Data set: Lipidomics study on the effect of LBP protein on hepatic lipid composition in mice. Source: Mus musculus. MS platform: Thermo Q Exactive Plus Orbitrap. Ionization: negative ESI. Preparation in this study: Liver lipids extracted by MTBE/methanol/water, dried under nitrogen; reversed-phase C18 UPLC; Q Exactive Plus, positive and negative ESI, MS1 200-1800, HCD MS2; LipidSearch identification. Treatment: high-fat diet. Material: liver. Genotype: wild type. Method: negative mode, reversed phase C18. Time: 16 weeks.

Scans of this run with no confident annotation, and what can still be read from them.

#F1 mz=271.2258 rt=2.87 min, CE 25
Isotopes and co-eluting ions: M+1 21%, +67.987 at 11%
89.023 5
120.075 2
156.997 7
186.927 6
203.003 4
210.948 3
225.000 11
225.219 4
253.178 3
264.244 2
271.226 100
Composition C16H31O3-; not identified further. A better scan would help confirm this.

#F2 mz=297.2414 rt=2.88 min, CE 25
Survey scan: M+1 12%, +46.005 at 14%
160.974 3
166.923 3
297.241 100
Composition C18H33O3-; not identified further. A better scan would help confirm this.

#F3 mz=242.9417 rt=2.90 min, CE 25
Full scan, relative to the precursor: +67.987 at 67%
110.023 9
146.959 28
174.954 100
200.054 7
Likely inorganic or metal-containing ion.

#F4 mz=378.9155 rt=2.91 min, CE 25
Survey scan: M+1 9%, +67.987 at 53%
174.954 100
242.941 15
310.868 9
Likely inorganic or metal-containing ion.

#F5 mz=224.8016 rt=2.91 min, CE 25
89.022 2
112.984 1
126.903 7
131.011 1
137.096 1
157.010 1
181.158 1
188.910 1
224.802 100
Likely inorganic or metal-containing ion. A better scan would help confirm this.

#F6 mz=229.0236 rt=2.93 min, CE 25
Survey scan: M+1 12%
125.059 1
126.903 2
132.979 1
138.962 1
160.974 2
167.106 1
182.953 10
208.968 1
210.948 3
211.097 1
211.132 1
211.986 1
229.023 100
Likely inorganic or metal-containing ion.

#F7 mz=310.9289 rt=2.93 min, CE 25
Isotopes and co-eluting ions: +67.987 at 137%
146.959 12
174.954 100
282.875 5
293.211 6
Likely inorganic or metal-containing ion.

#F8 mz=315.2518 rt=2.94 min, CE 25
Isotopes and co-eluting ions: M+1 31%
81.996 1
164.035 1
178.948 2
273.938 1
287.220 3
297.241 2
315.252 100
Composition C18H35O4-; not identified further. A better scan would help confirm this.
